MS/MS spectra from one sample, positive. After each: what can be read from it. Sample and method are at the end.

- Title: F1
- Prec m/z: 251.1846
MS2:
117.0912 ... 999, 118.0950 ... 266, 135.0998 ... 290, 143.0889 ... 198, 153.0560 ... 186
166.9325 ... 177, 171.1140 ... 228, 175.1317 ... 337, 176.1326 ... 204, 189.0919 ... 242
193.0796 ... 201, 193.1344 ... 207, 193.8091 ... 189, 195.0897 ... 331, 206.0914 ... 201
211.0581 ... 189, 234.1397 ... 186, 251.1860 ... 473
Small ions: 117.0912 C6H13O2+. RT = 186 s

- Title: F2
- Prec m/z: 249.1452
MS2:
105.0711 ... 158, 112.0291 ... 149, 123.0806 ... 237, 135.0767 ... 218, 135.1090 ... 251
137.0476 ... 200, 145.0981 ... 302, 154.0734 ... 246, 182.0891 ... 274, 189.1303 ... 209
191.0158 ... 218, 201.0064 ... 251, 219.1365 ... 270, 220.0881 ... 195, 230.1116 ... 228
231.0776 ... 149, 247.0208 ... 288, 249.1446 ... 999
Ion C13H22NaO3+, likely [M+Na]+ of C13H22O3; structure open. RT = 220 s

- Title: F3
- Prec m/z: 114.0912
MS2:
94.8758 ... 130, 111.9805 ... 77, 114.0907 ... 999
The ion is C6H12NO+. A better scan would help confirm this. RT = 185 s

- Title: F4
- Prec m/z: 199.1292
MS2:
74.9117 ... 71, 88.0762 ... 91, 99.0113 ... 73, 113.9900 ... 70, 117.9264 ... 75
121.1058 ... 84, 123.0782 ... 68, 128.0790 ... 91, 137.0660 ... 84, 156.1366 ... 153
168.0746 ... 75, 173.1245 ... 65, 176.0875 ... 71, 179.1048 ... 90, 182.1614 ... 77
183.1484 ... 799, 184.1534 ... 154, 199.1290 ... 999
Unassigned. RT = 209 s

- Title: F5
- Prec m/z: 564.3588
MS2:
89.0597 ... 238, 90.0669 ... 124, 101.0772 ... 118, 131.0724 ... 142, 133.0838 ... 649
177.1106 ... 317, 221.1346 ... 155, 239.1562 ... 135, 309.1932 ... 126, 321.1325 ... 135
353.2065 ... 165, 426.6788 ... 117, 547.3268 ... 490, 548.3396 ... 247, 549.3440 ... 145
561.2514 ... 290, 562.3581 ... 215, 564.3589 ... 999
Tentative composition C24H54NO13+. A better scan would help confirm this. RT = 182 s

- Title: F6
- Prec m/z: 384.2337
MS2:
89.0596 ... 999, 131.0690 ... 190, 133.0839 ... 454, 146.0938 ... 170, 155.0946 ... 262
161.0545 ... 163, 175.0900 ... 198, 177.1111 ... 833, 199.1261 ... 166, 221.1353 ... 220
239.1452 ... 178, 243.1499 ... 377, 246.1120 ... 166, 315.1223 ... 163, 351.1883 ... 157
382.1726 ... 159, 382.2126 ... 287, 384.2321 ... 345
The ion is C18H35NNaO6+. This ion alone may not settle the call. RT = 203 s

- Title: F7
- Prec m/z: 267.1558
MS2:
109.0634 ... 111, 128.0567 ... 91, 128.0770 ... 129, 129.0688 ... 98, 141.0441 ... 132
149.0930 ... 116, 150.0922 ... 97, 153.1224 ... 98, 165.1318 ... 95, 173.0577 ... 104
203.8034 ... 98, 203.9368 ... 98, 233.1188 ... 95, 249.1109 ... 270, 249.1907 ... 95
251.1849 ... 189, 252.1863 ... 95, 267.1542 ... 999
Tentative composition C13H24NaO4+. This ion alone may not settle the call. RT = 188 s

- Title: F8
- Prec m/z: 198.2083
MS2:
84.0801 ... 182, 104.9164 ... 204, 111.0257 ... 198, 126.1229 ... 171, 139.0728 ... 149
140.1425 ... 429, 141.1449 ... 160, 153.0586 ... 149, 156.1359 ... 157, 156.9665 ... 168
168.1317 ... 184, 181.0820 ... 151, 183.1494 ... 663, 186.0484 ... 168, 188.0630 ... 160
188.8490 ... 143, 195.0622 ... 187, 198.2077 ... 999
Small ions: 140.1425 C9H18N+. RT = 205 s

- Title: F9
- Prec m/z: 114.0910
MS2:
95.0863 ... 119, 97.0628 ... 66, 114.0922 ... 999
The ion is C6H12NO+. RT = 184 s

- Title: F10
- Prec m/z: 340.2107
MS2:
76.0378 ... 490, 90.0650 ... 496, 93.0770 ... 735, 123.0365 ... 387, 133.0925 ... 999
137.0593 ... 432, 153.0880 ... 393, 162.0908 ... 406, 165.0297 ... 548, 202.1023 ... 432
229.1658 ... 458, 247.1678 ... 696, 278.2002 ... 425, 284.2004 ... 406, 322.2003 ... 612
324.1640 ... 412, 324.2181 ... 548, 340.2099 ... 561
Tentative composition C18H30NO5+. Some main peaks are unassigned, so the spectrum may be mixed. RT = 217 s

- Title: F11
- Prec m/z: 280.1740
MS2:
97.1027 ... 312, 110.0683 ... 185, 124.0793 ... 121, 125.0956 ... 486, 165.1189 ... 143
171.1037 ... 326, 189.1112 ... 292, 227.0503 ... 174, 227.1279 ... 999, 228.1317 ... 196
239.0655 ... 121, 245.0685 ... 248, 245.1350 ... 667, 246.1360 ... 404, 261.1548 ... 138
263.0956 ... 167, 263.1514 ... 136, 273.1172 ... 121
A weak lead: MG 9:1;O2, C12H22O6, [M+NH4]+. Some main peaks are unassigned, so the spectrum may be mixed. RT = 194 s

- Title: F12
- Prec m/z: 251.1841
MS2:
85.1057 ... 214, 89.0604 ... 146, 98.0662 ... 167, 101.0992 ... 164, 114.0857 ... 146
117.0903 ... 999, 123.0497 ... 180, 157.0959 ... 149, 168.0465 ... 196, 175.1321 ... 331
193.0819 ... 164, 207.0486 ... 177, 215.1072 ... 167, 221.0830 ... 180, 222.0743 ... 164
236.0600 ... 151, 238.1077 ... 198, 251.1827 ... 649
Small ions: 89.0604 C4H9O2+. Candidate ion formulas, none certain: C12H27O5+, score 0.09. RT = 188 s

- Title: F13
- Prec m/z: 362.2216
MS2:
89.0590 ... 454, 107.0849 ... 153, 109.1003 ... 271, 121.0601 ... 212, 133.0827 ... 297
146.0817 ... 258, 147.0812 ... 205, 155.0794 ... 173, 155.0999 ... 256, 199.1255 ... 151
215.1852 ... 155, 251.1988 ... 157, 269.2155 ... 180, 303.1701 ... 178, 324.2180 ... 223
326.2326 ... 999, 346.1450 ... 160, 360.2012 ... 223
Small ions: 109.1003 C8H13+, 107.0849 C8H11+, 89.0590 C4H9O2+. Often a marker: 89.0590 (polyethylene glycol unit); isomers are possible. RT = 201 s

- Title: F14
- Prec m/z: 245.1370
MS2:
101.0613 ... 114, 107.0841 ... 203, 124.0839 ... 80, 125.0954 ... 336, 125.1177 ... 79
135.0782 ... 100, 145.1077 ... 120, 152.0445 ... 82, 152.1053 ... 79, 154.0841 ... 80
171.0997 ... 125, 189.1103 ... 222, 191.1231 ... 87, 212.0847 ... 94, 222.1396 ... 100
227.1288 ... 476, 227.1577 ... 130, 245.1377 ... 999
The ion is C12H21O5+. RT = 191 s

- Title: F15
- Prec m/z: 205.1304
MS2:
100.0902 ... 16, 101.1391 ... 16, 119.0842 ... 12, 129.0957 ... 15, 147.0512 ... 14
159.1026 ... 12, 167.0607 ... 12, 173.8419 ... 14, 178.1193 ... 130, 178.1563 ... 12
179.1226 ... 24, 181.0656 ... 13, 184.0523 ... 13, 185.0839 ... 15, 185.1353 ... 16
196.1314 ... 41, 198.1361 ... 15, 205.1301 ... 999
The ion is C10H18N2NaO+. This ion alone may not settle the call. RT = 209 s

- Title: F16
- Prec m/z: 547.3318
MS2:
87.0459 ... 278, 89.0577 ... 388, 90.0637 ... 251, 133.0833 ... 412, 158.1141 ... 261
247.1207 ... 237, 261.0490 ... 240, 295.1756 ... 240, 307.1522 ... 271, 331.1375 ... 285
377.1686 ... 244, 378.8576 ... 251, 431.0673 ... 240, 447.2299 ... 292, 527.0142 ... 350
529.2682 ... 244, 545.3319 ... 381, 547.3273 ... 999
Tentative composition C24H51O13+. A better scan would help confirm this. Some main peaks are unassigned, so the spectrum may be mixed. RT = 186 s

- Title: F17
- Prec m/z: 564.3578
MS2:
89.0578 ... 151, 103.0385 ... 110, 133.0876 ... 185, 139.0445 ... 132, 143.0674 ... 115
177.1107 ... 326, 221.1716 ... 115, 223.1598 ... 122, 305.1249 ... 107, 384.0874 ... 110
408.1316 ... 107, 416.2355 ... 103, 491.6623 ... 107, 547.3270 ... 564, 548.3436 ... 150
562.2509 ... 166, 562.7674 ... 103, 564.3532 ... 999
Tentative composition C24H54NO13+. RT = 181 s

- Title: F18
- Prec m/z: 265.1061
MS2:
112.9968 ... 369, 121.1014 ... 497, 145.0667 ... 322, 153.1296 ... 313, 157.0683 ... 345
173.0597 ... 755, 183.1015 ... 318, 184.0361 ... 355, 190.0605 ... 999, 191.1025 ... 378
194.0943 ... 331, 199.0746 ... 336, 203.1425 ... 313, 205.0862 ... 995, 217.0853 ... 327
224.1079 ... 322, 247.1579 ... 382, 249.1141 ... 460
Neutral losses: C2H4O2 to 205.0862. Candidate ion formulas, none certain: C14H17O5+, score 0.82. If right, neutral C14H16O5, [M+H]+. If C14H17O5+: fragments: 217.0853 C13H13O3+, 205.0862 C12H13O3+, 199.0746 C13H11O2+, 183.1015 C10H15O3+, 173.0597 C11H9O2+, 121.1014 C9H13+. RT = 197 s

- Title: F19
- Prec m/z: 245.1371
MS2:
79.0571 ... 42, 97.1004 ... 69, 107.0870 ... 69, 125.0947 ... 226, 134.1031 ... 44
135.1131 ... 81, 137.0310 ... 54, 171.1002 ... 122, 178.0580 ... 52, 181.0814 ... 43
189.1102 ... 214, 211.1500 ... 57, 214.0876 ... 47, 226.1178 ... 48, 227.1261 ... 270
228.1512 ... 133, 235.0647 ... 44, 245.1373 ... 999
The ion is C12H21O5+. RT = 194 s

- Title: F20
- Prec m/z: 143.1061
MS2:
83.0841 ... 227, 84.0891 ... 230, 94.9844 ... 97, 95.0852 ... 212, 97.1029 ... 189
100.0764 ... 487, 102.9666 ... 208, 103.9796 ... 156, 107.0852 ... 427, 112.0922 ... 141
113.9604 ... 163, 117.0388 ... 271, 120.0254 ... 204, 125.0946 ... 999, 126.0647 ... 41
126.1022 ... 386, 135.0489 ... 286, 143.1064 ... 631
The ion is C8H15O2+. RT = 179 s

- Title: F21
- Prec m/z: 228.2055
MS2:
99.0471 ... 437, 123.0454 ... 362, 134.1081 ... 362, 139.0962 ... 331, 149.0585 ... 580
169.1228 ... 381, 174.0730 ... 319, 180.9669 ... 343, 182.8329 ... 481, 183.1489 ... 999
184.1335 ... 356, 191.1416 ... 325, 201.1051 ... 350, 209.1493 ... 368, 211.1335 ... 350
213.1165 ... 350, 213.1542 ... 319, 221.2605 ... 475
Neutral losses: C2H7N to 183.1489. RT = 206 s

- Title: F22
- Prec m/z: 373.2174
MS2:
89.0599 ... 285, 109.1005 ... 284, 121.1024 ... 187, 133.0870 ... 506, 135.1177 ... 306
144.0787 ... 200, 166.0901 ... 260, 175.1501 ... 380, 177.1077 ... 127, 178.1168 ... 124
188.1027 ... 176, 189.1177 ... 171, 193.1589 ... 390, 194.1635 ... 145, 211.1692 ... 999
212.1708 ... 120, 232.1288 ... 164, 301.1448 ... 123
Small ions: 109.1005 C8H13+, 89.0599 C4H9O2+. Often a marker: 89.0599 (polyethylene glycol unit); isomers are possible. RT = 199 s

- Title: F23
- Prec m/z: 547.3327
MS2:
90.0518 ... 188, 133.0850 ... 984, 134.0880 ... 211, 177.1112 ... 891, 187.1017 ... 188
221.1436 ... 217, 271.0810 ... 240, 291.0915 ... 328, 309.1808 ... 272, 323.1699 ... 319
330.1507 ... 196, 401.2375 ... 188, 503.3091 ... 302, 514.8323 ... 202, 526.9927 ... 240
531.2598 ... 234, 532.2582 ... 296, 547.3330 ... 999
Tentatively dodecaethylene glycol, OCCOCCOCCOCCOCCOCCOCCOCCOCCOCCOCCOCCO (C24H50O13, [M+H]+). RT = 182 s

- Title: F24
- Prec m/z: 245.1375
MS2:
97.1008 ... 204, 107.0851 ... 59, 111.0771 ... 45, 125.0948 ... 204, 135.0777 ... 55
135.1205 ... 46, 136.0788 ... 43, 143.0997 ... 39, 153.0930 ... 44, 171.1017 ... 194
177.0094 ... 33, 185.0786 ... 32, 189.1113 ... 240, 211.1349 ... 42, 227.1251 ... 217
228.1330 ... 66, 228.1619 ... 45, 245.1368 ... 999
The ion is C12H21O5+. RT = 193 s

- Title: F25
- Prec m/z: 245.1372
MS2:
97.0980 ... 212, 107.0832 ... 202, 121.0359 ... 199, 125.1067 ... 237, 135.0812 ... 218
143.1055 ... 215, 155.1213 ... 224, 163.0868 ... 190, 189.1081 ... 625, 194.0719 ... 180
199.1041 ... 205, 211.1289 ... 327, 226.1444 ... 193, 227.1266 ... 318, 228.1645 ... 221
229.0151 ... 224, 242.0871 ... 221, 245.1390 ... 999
The ion is C12H21O5+. A better scan would help confirm this. Some main peaks are unassigned, so the spectrum may be mixed. RT = 189 s

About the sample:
Species: Homo sapiens
Instrument: maXis
Run details: clinical group: healthy; material: skin swab, palm; extract: ethanol-water (1:1); method: C18 reverse phase, ESI positive, maXis Impact HD
Study: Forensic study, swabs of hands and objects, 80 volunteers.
